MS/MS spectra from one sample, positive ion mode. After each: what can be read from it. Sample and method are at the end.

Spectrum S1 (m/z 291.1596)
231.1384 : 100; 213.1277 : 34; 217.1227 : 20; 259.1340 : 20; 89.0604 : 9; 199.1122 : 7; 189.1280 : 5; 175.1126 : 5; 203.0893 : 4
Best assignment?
Ion C17H23O4+, likely [M+H]+ of C17H22O4; structure open. Observed at 6.2 min.
Structure candidates for C17H22O4 [M+H]+, most likely first: COC(=O)C1(C)CCCC2(C)c3cc(=O)occ3CCC12: 14%; none of these: 86%
Fragment ions: m/z 175.1126 C12H15O+; m/z 189.1280 C13H17O+; m/z 199.1122 C14H15O+ loss of C3H8O3; m/z 213.1277 C15H17O+ loss of C2H6O3; m/z 217.1227 C14H17O2+ loss of C3H6O2; m/z 231.1384 C15H19O2+ loss of C2H4O2; m/z 259.1340 C16H19O3+ loss of CH4O

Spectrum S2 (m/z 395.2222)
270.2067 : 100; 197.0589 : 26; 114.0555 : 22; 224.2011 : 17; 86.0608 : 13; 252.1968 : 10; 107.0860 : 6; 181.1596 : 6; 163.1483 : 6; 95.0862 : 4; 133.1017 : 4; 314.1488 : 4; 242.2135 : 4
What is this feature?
Ion formula C25H31O4+; adduct and structure open. This scan alone may not settle the call. Some main peaks are unassigned, so the spectrum may be mixed. Observed at 5.8 min.

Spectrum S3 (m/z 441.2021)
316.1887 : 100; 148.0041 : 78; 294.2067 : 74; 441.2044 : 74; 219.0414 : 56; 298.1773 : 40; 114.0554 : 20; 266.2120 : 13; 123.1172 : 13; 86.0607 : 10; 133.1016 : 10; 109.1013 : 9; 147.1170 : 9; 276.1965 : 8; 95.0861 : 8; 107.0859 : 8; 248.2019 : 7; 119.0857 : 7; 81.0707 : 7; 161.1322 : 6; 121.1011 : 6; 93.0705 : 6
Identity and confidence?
Low-mass fragments fit 147.1170 C11H15+, 133.1016 C10H13+, 123.1172 C9H15+, 121.1011 C9H13+, 119.0857 C9H11+, 114.0554 C5H8NO2+, 109.1013 C8H13+, 107.0859 C8H11+, 95.0861 C7H11+, 93.0705 C7H9+, 86.0607 C4H8NO+, 81.0707 C6H9+. Observed at 6.0 min.

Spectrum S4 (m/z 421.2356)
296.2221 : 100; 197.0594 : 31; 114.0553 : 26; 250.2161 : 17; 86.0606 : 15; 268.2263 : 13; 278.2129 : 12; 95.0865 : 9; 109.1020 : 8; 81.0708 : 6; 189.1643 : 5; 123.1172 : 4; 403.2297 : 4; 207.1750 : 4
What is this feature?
Low-mass fragments fit 114.0553 C5H8NO2+, 109.1020 C8H13+, 95.0865 C7H11+, 86.0606 C4H8NO+, 81.0708 C6H9+. Observed at 6.7 min.

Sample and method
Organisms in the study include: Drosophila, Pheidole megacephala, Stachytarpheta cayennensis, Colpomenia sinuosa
Acquired on: Q Exactive
Material: seawater dissolved organic matter
Latitude and longitude as deposited: 21.63 N, 158.05 W
Extract: methanol (100%)
Method: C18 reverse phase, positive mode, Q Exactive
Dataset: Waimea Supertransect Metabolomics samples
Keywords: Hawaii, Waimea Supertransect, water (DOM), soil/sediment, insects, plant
